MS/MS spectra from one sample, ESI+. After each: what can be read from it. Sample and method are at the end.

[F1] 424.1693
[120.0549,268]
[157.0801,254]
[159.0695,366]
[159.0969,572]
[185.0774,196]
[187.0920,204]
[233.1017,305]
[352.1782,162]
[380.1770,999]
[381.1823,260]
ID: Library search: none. Formula: undetermined. Neutral losses: CO2 to 380.1770. Fragments with one fitting formula: 120.0549 C6H6N3+. Eluted at 4.1 min.

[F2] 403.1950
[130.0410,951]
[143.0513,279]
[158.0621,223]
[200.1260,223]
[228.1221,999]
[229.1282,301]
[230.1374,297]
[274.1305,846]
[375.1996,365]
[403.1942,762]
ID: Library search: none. Formula: undetermined. Neutral losses: CO to 375.1996. Eluted at 4.1 min.

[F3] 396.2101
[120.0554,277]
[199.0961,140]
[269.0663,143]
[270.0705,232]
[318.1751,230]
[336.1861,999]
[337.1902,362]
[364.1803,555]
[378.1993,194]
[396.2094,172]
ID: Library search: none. Formula candidates: C23H27FN3O2+ (59% of fragment height). Neutral losses: H2O to 378.1993. Fragments with one fitting formula: 120.0554 C6H6N3+. Eluted at 4.2 min.

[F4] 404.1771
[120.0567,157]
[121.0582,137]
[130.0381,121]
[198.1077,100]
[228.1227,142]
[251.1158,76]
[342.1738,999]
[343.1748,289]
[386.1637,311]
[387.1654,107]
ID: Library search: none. Formula: undetermined. Eluted at 4.2 min.

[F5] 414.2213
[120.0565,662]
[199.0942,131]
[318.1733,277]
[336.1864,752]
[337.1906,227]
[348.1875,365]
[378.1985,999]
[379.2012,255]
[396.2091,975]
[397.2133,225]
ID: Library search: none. Formula candidates: C23H29FN3O3+ (79% of fragment height). Neutral losses: H2O to 396.2091, 2 H2O to 378.1985. Eluted at 4.3 min.

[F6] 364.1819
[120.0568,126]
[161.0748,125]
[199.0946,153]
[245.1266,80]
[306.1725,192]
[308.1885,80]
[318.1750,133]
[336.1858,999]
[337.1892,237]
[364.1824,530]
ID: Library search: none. Formula: undetermined. Neutral losses: CO to 336.1858, CH2O2 to 318.1750. Eluted at 4.4 min.

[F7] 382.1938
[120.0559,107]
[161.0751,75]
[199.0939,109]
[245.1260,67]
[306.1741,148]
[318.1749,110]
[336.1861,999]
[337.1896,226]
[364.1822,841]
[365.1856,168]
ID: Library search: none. Formula: undetermined. Neutral losses: H2O to 364.1822, CH2O2 to 336.1861. Eluted at 4.4 min.

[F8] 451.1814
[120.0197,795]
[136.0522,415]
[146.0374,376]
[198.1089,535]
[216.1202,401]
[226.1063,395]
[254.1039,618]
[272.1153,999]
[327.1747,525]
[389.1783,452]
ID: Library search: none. Formula: undetermined. Eluted at 4.6 min.

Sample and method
Species: Schizophyllum commune
MS platform: impact HD
Study design: Wild mushroom fruiting bodies collected at a regional mushroom festival were profiled by untargeted LC-MS/MS to catalogue their metabolites. Samples are many different species with no treatment groups; blanks and QC runs are included.
Material: mushroom fruiting body tissue
Extract: methanol
Setting: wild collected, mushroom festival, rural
Title: Mount Pisgah Mushrooms 2019 Samples
